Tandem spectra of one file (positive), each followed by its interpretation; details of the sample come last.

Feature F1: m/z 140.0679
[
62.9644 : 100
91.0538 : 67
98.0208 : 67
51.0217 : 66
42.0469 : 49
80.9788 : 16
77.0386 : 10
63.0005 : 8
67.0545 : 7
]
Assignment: Best ion formula, uncertain: C5H11NNaO2+. This scan alone may not settle the call. Much of the strong signal is not assigned to this ion. tR 288 s.

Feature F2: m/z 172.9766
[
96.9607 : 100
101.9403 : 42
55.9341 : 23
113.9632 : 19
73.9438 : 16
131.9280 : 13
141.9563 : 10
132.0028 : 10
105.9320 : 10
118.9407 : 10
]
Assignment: Likely inorganic or metal-containing ion. tR 280 s.

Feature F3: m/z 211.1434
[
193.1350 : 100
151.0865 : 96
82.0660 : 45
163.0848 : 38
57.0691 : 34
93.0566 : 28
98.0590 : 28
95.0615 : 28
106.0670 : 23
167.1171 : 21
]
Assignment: Composition C11H19N2O2+; not identified further. This scan alone may not settle the call. tR 272 s.

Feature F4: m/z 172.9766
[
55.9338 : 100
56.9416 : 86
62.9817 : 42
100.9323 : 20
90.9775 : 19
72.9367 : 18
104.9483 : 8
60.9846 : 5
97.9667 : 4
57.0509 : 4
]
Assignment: Likely inorganic or metal-containing ion. tR 279 s.

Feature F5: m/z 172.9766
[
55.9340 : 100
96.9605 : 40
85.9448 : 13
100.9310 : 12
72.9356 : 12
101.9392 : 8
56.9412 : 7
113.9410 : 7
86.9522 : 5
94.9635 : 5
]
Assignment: Likely inorganic or metal-containing ion. tR 285 s.

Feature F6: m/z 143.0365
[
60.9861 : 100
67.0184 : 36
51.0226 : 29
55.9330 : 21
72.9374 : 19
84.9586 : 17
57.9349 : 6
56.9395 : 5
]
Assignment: By mass alone: 67.0184 C4H3O+, 51.0226 C4H3+. tR 282 s.

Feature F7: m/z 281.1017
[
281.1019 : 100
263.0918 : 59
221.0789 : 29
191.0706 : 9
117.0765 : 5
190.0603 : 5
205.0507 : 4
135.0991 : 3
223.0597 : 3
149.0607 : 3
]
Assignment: Best ion formula, uncertain: C14H17O6+. tR 283 s.
Assigned peaks: 191.0706 = C11H11O3+ loss of C3H6O3; 221.0789 = C12H13O4+ loss of C2H4O2; 223.0597 = C11H11O5+ loss of C3H6O; 263.0918 = C14H15O5+ loss of H2O; 281.1019 = C14H17O6+ (precursor)

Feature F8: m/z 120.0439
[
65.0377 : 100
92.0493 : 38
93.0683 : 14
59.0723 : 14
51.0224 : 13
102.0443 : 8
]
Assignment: Likely formula C7H5NO ([M+H]+, ion C7H6NO+). tR 278 s.
Candidates, with the chance of each: 2-Aminobenzoic acid, Nc1ccccc1C(=O)O as [M+H-H2O]+: 0.16; 2-Hydroxybenzonitrile, N#Cc1ccccc1O as [M+H]+: 0.04; other: 0.80
Assigned peaks: 51.0224 = C4H3+ loss of C3H3NO; 65.0377 = C5H5+ loss of C2HNO; 92.0493 = C6H6N+ loss of CO

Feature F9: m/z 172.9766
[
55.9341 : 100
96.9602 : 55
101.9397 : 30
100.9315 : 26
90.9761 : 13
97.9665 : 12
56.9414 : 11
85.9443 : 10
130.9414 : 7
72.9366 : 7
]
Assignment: Likely inorganic or metal-containing ion. tR 280 s.

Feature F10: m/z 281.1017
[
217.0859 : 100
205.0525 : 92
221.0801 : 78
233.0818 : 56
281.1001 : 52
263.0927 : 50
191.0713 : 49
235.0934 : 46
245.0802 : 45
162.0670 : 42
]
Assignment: Best ion formula, uncertain: C14H17O6+. This scan alone may not settle the call. tR 286 s.

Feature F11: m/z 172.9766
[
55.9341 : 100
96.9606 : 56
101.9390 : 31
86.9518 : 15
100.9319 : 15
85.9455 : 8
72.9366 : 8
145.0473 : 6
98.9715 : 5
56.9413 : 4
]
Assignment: Likely inorganic or metal-containing ion. tR 288 s.

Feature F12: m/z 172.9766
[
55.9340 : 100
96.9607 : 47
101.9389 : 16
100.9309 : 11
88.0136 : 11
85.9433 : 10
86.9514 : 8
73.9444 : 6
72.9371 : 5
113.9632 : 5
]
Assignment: Likely inorganic or metal-containing ion. tR 273 s.

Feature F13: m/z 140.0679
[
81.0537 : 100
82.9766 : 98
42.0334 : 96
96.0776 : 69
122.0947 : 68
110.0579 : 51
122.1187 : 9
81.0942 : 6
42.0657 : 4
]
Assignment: Likely formula C5H11NO2 ([M+Na]+, ion C5H11NNaO2+). This scan alone may not settle the call. tR 288 s.
Assigned peaks: 42.0334 = C2H4N+ loss of C3H7NaO2; 96.0776 = C4H11NNa+ loss of CO2; 110.0579 = C4H9NNaO+ loss of CH2O

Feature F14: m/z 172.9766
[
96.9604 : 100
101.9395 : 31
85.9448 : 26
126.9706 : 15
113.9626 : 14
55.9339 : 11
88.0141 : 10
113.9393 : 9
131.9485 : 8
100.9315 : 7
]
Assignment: Likely inorganic or metal-containing ion. tR 273 s.

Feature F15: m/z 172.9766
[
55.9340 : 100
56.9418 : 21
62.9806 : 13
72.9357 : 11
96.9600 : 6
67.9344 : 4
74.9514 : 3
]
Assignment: Likely inorganic or metal-containing ion. tR 287 s.

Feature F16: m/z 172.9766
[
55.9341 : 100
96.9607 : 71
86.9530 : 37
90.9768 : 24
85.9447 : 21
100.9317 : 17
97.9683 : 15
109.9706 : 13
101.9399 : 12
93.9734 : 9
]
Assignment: Likely inorganic or metal-containing ion. tR 279 s.

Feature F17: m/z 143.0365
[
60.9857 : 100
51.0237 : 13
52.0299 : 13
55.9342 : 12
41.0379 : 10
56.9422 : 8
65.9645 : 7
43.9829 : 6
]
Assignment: By mass alone: 51.0237 C4H3+, 41.0379 C3H5+. tR 289 s.

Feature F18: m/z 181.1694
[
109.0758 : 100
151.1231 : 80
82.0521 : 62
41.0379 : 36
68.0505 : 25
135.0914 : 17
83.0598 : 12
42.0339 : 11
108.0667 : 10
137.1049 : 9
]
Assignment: Likely formula C11H20N2 ([M+H]+, ion C11H21N2+). tR 278 s.
Assigned peaks: 41.0379 = C3H5+; 42.0339 = C2H4N+; 83.0598 = C4H7N2+ loss of C7H14; 109.0758 = C6H9N2+ loss of C5H12; 151.1231 = C9H15N2+ loss of C2H6

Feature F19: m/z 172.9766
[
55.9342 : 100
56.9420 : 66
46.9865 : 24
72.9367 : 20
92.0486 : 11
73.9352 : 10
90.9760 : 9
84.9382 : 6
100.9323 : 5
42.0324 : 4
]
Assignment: Likely inorganic or metal-containing ion. tR 269 s.

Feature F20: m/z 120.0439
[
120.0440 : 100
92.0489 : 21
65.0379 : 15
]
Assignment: Likely formula C7H5NO ([M+H]+, ion C7H6NO+). tR 278 s.
Candidates for C7H5NO [M+H]+, with the chance of each: Anthranil, c1ccc2nocc2c1: 0.19; other: 0.81
Assigned peaks: 65.0379 = C5H5+ loss of C2HNO; 92.0489 = C6H6N+ loss of CO; 120.0440 = C7H6NO+ (precursor)

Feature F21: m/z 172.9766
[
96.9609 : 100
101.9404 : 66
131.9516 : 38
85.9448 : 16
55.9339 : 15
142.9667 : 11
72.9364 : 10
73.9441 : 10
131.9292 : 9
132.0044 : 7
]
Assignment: Likely inorganic or metal-containing ion. tR 277 s.

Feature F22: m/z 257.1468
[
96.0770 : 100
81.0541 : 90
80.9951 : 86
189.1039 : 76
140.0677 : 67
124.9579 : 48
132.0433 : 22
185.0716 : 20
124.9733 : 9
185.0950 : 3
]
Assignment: Best ion formula, uncertain: C10H22N2NaO4+. tR 281 s.

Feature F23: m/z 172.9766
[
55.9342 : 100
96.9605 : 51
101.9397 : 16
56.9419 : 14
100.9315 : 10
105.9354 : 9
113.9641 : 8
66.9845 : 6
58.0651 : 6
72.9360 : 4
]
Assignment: Likely inorganic or metal-containing ion. tR 283 s.

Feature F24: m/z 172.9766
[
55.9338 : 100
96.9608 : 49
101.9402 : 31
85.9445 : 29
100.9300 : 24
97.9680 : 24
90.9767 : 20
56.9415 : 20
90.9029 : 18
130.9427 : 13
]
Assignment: Likely inorganic or metal-containing ion. tR 277 s.

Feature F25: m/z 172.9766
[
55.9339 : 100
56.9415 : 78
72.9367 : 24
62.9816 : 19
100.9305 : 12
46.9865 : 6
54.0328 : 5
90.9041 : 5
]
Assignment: Likely inorganic or metal-containing ion. tR 285 s.

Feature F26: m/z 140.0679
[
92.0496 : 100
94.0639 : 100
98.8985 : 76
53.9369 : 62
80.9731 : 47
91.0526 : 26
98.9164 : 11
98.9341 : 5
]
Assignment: Best ion formula, uncertain: C5H11NNaO2+. This scan alone may not settle the call. Much of the strong signal is not assigned to this ion. tR 272 s.

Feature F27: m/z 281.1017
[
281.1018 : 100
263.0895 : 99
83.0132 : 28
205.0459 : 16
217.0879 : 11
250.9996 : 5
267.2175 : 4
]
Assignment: Best ion formula, uncertain: C14H17O6+. tR 286 s.
Candidates for C14H16O6 [M+H]+, with the chance of each: 3-oxo-2-[(3,4,5-trimethoxyphenyl)methylidene]butanoic acid, COc1cc(C=C(C(C)=O)C(=O)O)cc(OC)c1OC: 0.12; COc1c2c(c(C(=O)O)c(OC)c1OC)C(=O)CCC2: 0.03; other: 0.85
Assigned peaks: 83.0132 = C4H3O2+; 263.0895 = C14H15O5+ loss of H2O; 281.1018 = C14H17O6+ (precursor)

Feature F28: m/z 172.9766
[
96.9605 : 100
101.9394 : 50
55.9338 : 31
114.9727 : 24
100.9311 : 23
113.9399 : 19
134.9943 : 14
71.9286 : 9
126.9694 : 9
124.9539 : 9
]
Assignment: Likely inorganic or metal-containing ion. tR 288 s.

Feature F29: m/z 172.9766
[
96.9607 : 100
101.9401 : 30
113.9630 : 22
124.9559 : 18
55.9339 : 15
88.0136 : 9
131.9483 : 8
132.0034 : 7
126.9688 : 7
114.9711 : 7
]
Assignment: Likely inorganic or metal-containing ion. tR 279 s.

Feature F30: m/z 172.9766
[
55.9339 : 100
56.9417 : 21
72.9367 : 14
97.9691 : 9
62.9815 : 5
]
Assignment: Likely inorganic or metal-containing ion. tR 283 s.

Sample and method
Source: Aspergillus section Flavi
MS platform: Agilent Quadrupole Time-of-Flight LC/MS
Study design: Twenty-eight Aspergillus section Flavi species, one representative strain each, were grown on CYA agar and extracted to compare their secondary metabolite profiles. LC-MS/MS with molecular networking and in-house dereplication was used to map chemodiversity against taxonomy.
Run details: medium: Czapek yeast agar (CYA); extract: isopropanol:ethyl acetate (1:3) with 1% formic acid; time: 7 days; material: agar culture plugs
Title: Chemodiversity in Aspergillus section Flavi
